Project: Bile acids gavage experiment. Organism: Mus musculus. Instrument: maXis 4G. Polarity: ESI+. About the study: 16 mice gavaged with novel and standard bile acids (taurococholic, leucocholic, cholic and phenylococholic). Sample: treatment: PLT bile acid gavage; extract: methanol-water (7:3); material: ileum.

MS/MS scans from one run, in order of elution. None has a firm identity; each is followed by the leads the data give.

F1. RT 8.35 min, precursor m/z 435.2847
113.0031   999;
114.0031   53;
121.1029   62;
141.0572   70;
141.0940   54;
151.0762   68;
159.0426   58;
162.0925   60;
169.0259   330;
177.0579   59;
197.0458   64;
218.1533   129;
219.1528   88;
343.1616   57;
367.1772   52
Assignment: Tentative composition C22H44O6P+. Some main peaks are unassigned, so the spectrum may be mixed.

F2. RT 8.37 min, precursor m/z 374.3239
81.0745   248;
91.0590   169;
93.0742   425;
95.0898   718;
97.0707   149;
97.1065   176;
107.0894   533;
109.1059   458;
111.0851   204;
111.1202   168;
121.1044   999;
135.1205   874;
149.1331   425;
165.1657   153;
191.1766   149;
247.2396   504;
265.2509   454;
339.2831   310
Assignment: The ion is C21H44NO4+. Some main peaks are unassigned, so the spectrum may be mixed.

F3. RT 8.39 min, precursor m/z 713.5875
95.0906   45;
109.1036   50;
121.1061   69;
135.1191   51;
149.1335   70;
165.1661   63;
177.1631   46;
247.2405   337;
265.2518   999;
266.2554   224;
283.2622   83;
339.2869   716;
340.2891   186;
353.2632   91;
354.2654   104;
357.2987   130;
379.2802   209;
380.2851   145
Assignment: The ion is C42H81O8+. A better scan would help confirm this.

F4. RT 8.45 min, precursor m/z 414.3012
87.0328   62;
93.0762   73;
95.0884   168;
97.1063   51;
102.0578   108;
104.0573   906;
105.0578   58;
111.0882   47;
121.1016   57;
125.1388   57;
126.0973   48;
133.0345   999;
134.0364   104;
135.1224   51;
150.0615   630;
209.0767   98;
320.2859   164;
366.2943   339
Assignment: The ion is C23H44NO3S+. A better scan would help confirm this. Some main peaks are unassigned, so the spectrum may be mixed.

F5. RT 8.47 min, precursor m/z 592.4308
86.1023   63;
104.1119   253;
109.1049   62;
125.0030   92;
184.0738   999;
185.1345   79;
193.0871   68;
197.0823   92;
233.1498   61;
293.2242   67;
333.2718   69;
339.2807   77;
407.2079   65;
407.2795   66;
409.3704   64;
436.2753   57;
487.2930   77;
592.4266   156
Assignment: Likely the lipid PC O-23:1 (C31H62NO7P, [M+H]+). Confidence 0.73.
Annotated peaks: 184.0738 = C5H15NO4P+ | 193.0871 = C11H13O3+ | 197.0823 = C10H13O4+ | 293.2242 = C15H34O3P+ | 409.3704 = C26H49O3+

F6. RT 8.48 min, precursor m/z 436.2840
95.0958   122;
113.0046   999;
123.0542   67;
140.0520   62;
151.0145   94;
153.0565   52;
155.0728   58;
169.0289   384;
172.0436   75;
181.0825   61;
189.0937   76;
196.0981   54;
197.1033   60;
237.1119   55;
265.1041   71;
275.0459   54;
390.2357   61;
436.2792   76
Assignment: Ion C23H43NNaO3S+, likely [M+Na]+ of C23H43NO3S; structure open. Another ion of the same compound would help confirm this. Confidence 0.78.
Annotated peaks: 113.0046 = C3H6NaOS+ | 140.0520 = C5H11NNaS+ | 172.0436 = C7H10NO2S+ | 196.0981 = C10H14NO3+

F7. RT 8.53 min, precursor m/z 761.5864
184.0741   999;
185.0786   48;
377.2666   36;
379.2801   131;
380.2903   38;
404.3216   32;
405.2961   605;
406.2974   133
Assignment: Tentatively the lipid PC 34:1 (C42H82NO8P, [M+H]+). The selected precursor is its M+1 isotope peak. Confidence 0.56.

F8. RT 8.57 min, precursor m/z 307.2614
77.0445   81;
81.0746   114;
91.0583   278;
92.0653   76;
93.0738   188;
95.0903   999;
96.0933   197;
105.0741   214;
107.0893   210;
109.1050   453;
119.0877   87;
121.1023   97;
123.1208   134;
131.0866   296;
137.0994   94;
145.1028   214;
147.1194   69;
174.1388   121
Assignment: The ion is C20H35O2+. Some main peaks are unassigned, so the spectrum may be mixed.

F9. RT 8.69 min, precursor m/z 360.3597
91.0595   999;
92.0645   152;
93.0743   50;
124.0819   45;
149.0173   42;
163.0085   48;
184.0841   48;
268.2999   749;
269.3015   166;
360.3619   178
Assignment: Tentative composition C25H46N+. A better scan would help confirm this. Some main peaks are unassigned, so the spectrum may be mixed.

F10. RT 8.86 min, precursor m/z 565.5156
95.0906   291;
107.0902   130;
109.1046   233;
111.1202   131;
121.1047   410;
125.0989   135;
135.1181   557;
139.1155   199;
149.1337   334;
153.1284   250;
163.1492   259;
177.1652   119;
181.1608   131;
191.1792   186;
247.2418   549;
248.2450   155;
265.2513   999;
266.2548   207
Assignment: The ion is C36H69O4+. A better scan would help confirm this.

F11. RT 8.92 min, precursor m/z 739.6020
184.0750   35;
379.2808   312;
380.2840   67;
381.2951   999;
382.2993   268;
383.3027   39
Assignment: The ion is C42H84NaO8+. A better scan would help confirm this.

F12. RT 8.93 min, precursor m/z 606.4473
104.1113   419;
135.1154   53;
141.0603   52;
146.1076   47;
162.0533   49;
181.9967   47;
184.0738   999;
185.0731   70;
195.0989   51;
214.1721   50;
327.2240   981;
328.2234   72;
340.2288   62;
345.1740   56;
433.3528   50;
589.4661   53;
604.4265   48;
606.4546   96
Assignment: Ion C32H65NO7P+, likely [M+H]+ of C32H64NO7P; structure open. Likely class: Glycerophospholipids. Confidence 0.82.
Annotated peaks: 184.0738 = C5H15NO4P+ | 606.4546 = C32H65NO7P+ (precursor)

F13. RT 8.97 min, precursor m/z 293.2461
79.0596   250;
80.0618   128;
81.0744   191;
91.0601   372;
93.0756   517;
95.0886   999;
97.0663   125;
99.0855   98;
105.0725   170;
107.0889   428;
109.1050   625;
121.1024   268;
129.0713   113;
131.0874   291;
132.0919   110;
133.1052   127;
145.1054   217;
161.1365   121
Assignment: Ion C19H33O2+, likely [M+H]+ of C19H32O2; structure open. Some main peaks are unassigned, so the spectrum may be mixed.

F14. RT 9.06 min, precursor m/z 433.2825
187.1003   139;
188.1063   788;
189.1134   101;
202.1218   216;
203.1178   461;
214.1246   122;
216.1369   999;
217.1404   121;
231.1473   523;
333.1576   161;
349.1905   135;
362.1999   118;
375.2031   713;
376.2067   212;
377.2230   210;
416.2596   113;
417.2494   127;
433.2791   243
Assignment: The ion is C28H37N2O2+. A better scan would help confirm this.

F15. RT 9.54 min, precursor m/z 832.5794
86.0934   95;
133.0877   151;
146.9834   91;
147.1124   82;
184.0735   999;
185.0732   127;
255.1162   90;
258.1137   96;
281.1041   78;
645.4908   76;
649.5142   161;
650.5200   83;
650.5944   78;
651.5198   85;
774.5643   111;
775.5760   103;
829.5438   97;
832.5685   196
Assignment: Ion C48H83NO8P+, likely [M+H]+ of C48H82NO8P; structure open. Likely class: Glycerophospholipids. Confidence 0.89.
Annotated peaks: 184.0735 = C5H15NO4P+ | 255.1162 = C13H20O3P+ | 258.1137 = C15H16NO3+ | 650.5200 = C42H68NO4+

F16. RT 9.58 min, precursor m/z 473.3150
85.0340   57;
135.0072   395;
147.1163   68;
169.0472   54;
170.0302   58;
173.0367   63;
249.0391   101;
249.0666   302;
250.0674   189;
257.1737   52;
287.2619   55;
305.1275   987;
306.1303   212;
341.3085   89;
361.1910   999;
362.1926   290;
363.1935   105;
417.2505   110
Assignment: Tentative composition C29H46O3P+. Another ion of the same compound would help confirm this.

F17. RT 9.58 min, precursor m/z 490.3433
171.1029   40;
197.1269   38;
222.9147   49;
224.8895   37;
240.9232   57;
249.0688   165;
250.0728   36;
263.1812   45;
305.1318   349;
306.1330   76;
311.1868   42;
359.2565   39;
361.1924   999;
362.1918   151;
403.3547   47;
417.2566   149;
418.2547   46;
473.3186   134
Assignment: Tentative composition C29H49NO3P+. Confidence 0.52.
Structure candidates for C29H45O3P [M+NH4]+, most likely first: CC(C)(C)c1ccc(OP(C)(=O)Oc2ccc(C(C)(C)C)cc2C(C)(C)C)c(C(C)(C)C)c1, p=0.24 | bis(2,4-ditert-butylphenyl) methyl phosphite, COP(Oc1ccc(C(C)(C)C)cc1C(C)(C)C)Oc1ccc(C(C)(C)C)cc1C(C)(C)C, p=0.07 | none of these, p=0.69
Annotated peaks: 249.0688 = C13H14O3P+ | 263.1812 = C20H23+ | 305.1318 = C17H22O3P+ | 361.1924 = C21H30O3P+ | 362.1918 = C20H29NO3P+ | 417.2566 = C25H38O3P+ (C4H11N lost) | 418.2547 = C24H37NO3P+ (C5H12 lost) | 473.3186 = C29H46O3P+ (NH3 lost)

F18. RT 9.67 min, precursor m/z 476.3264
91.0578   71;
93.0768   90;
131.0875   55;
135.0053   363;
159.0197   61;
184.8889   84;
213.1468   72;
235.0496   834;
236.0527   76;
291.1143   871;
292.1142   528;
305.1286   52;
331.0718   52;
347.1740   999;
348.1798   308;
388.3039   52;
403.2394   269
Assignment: Tentative composition C28H47NO3P+. A better scan would help confirm this.

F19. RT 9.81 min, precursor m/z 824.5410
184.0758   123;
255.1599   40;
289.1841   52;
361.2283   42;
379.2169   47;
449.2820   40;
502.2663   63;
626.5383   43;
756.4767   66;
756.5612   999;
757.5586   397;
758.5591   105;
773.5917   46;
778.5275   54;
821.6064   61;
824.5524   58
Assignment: Tentative composition C45H79NO10P+. A better scan would help confirm this. Confidence 0.77.
Annotated peaks: 184.0758 = C12H10NO+ | 626.5383 = C37H72NO6+ | 824.5524 = C45H79NO10P+ (precursor)

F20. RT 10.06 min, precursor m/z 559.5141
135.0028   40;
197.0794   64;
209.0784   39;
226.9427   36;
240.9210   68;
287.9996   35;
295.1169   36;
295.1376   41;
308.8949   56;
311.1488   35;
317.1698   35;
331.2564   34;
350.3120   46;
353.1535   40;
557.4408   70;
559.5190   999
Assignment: Tentative composition C34H68N2NaO2+. Another ion of the same compound would help confirm this.

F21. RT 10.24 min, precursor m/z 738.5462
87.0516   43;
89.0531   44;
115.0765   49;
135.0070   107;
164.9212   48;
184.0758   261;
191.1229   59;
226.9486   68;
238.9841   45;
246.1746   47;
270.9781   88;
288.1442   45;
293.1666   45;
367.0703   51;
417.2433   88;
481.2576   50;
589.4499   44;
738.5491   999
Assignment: Fragments with one fitting formula: 115.0765 C6H11O2+. Formula: undetermined. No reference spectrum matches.

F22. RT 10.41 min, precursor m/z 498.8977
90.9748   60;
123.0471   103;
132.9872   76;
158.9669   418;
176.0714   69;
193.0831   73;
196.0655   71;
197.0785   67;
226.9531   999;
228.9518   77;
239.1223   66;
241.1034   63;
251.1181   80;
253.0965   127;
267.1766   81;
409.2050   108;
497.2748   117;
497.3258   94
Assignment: Reads as salt cluster ion (C7H3O10F6Na6+). A better scan would help confirm this. Confidence 0.94.

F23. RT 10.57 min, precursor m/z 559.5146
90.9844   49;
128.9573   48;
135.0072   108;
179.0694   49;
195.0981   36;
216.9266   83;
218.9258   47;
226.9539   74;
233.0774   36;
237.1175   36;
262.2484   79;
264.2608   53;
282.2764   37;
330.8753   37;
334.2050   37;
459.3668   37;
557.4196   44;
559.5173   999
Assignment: Tentative composition C34H68N2NaO2+. Another ion of the same compound would help confirm this.

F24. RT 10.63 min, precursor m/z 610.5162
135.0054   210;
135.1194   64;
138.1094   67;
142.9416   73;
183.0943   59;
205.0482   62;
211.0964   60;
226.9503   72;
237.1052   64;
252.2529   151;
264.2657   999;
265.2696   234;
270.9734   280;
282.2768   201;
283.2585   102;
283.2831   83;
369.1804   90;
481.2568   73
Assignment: Tentative composition C40H68NO3+. Some main peaks are unassigned, so the spectrum may be mixed.

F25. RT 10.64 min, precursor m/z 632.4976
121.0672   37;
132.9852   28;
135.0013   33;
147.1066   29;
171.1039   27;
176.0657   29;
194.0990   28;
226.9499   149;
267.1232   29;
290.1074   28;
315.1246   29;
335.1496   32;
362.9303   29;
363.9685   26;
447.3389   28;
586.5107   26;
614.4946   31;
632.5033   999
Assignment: Tentative composition C40H67NNaO3+. Another ion of the same compound would help confirm this.
